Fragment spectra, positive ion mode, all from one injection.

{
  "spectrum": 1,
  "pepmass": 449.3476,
  "msms": {"55.055": [0.07, "C4H7+"],"57.034": [0.06, "C3H5O+"],"57.071": [0.11, "C4H9+"],"69.034": [0.60, "C4H5O+"],"71.086": [0.07, "C5H11+"],"81.034": [0.05, "C5H5O+"],"81.070": [0.06, "C6H9+"],"83.050": [0.13, "C5H7O+"],"85.029": [0.11, "C4H5O2+"],"85.102": [0.05, "C6H13+"],"95.086": [0.07, "C7H11+"],"99.045": [0.13, "C5H7O2+"],"109.101": [0.04, "C8H13+"],"111.045": [0.11, "C6H7O2+"],"129.055": [0.31, "C6H9O3+"],"147.066": [0.12, "C6H11O4+"],"153.018": 0.05,"165.076": [0.07, "C6H13O5+"],"287.055": 1.00,"413.326": [0.15, "C24H45O5+ (2 H2O lost)"]}
}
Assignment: Ion formula probably C24H49O7+. CE 27.5.

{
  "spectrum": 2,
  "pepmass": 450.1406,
  "msms": {"69.034": [0.04, "C4H5O+"],"85.029": [0.16, "C4H5O2+"],"228.066": [0.08, "C13H10NO3+"],"255.053": 0.07,"256.061": [0.04, "C14H10NO4+"],"260.092": [0.10, "C14H14NO4+"],"270.077": [0.15, "C15H12NO4+"],"288.087": [1.00, "C15H14NO5+"],"450.140": [0.12, "C21H24NO10+ precursor"]}
}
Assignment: Ion formula probably C21H24NO10+. CE 27.5.

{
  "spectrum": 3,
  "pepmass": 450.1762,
  "msms": {"91.055": [0.27, "C7H7+"],"119.050": [0.12, "C8H7O+"],"134.060": [0.04, "C8H8NO+"],"137.060": [0.29, "C8H9O2+"],"160.040": [0.05, "C9H6NO2+"],"162.055": [0.09, "C9H8NO2+"],"178.050": [0.04, "C9H8NO3+"],"192.066": [0.05, "C10H10NO3+"],"194.081": [0.16, "C10H12NO3+"],"204.066": [0.05, "C11H10NO3+"],"206.082": [0.02, "C11H12NO3+"],"220.097": [0.03, "C12H14NO3+"],"222.076": [0.09, "C11H12NO4+"],"224.092": [0.06, "C11H14NO4+"],"236.092": [0.22, "C12H14NO4+"],"238.107": [0.37, "C12H16NO4+"],"264.087": [0.03, "C13H14NO5+"],"270.133": 0.05,"282.097": [0.33, "C13H16NO6+"],"296.113": [0.03, "C14H18NO6+"],"314.124": [0.02, "C14H20NO7+"],"450.176": [1.00, "C22H28NO9+ precursor"]}
}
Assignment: Ion formula probably C22H28NO9+. CE 27.5.

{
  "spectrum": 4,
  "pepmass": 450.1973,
  "msms": {"70.066": 0.18,"91.055": [0.91, "C7H7+"],"112.076": 0.15,"119.050": [0.38, "C8H7O+"],"125.023": [0.09, "C6H5O3+"],"137.060": [0.96, "C8H9O2+"],"146.059": 0.09,"162.054": [0.12, "C9H8NO2+"],"167.070": [0.11, "C9H11O3+"],"192.065": 0.15,"211.060": [0.16, "C10H11O5+"],"218.044": 0.09,"220.060": [0.19, "C11H10NO4+"],"236.055": [0.24, "C11H10NO5+"],"236.091": 0.12,"238.106": 0.16,"243.086": [0.19, "C11H15O6+"],"250.071": 0.35,"252.087": 1.00,"270.098": [0.19, "C12H16NO6+"],"282.096": 0.11,"296.077": 0.53}
}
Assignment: Ion formula probably C19H32NO11+. CE 27.5.

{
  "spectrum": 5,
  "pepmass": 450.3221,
  "msms": {"91.055": [0.06, "C7H7+"],"93.071": [0.09, "C7H9+"],"103.055": [0.06, "C8H7+"],"121.065": [1.00, "C8H9O+"]}
}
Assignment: Ion formula probably C26H44NO5+. CE 27.5.

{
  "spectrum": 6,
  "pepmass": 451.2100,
  "msms": {"120.081": [0.12, "C8H10N+"],"124.076": [0.07, "C7H10NO+"],"134.060": [0.06, "C8H8NO+"],"146.060": [0.05, "C9H8NO+"],"148.076": [0.11, "C9H10NO+"],"164.071": [0.58, "C9H10NO2+"],"243.150": [0.07, "C15H19N2O+"],"271.144": [0.24, "C16H19N2O2+"],"287.055": 0.06,"288.059": 0.05,"289.062": 0.11,"289.155": [1.00, "C16H21N2O3+"]}
}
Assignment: Ion formula probably C22H31N2O8+. CE 27.5.

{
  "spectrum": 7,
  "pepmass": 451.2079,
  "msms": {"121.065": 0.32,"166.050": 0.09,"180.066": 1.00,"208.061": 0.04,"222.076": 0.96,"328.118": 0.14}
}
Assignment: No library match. Formula candidates: C22H31N2O8+ (88% of fragment height). The first would be C22H30N2O8 as [M+H]+. If C22H31N2O8+: assigned ions: 222.076 C11H12NO4+, 208.061 C10H10NO4+, 180.066 C9H10NO3+, 166.050 C8H8NO3+, 121.065 C8H9O+. CE 27.5.

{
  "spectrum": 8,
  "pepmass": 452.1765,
  "msms": {"57.034": [0.25, "C3H5O+"],"69.034": [0.73, "C4H5O+"],"73.029": [0.09, "C3H5O2+"],"81.034": [0.06, "C5H5O+"],"85.029": [0.55, "C4H5O2+"],"87.045": [0.53, "C4H7O2+"],"97.029": [0.61, "C5H5O2+"],"109.029": [0.36, "C6H5O2+"],"115.039": [0.87, "C5H7O3+"],"127.039": [0.09, "C6H7O3+"],"133.029": [0.17, "C8H5O2+"],"133.050": [1.00, "C5H9O4+"],"141.055": [0.40, "C7H9O3+"],"145.050": [0.11, "C6H9O4+"],"150.076": [0.20, "C5H12NO4+"],"165.055": [0.32, "C9H9O3+"],"177.055": [0.12, "C10H9O3+"],"183.065": [0.07, "C9H11O4+"],"207.065": [0.08, "C11H11O4+"],"219.065": [0.16, "C12H11O4+"],"237.076": [0.27, "C12H13O5+"],"267.086": 0.10}
}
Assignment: [M+NH4]+ of C18H26O12; a weak lead is COc1cc(OC2OC(COC3OCC(O)(CO)C3O)C(O)C(O)C2O)ccc1O or something close to it. CE 27.5.
Structure candidates for C18H26O12 [M+NH4]+, most likely first: COc1cc(OC2OC(COC3OCC(O)(CO)C3O)C(O)C(O)C2O)ccc1O 32% | COc1cc(OC2OC(CO)C(O)C(O)C2OC2OCC(O)(CO)C2O)ccc1O 5% | other 63%

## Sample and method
Study organism: Osmanthus fragrans
Instrument: Q Exactive
Study: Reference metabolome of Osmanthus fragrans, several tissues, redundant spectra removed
